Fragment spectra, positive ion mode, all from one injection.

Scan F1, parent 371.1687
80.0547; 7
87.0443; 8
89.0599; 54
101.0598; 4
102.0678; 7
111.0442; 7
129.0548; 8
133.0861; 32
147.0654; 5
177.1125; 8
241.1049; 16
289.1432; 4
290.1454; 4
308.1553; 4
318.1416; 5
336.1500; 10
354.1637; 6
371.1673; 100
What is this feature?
C16H28NaO8+; most likely C16H28O8 as [M+Na]+. No structure assigned. This ion alone may not settle the call. Eluted at 302 s.
Fragment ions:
  371.1673 precursor
  241.1049 C10H18NaO5+
  177.1125 C8H17O4+
  133.0861 C6H13O3+
  111.0442 C6H7O2+
  101.0598 C5H9O2+
  89.0599 C4H9O2+
  87.0443 C4H7O2+

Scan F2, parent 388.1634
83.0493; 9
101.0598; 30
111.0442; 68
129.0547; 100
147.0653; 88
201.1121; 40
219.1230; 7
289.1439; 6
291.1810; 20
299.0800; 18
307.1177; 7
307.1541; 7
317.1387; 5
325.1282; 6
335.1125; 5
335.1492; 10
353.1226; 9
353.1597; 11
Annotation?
By mass alone: 111.0442 C6H7O2+, 101.0598 C5H9O2+, 83.0493 C5H7O+. No formula scored well. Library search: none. Eluted at 306 s.

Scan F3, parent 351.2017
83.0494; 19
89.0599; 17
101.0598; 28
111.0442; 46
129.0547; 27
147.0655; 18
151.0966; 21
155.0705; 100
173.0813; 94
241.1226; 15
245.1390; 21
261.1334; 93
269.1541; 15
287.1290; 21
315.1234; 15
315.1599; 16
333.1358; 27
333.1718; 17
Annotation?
Tentative composition C16H31O8+. Eluted at 309 s.
Fragment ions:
  261.1334 C12H21O6+ loss of C4H10O2
  245.1390 C12H21O5+
  173.0813 C8H13O4+
  155.0705 C8H11O3+
  151.0966 C6H15O4+
  111.0442 C6H7O2+
  101.0598 C5H9O2+
  89.0599 C4H9O2+
  83.0494 C5H7O+

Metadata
Source given for the study: environmental samples
Instrument: Q Exactive
Study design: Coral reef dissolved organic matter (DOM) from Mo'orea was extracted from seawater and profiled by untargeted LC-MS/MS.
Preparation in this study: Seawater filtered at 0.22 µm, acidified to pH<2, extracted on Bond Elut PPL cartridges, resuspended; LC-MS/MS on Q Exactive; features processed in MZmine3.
Setting: coral reef, Mo'orea
Method: Q Exactive LC-MS/MS, PPL extract
Material: seawater DOM (PPL extract)
Data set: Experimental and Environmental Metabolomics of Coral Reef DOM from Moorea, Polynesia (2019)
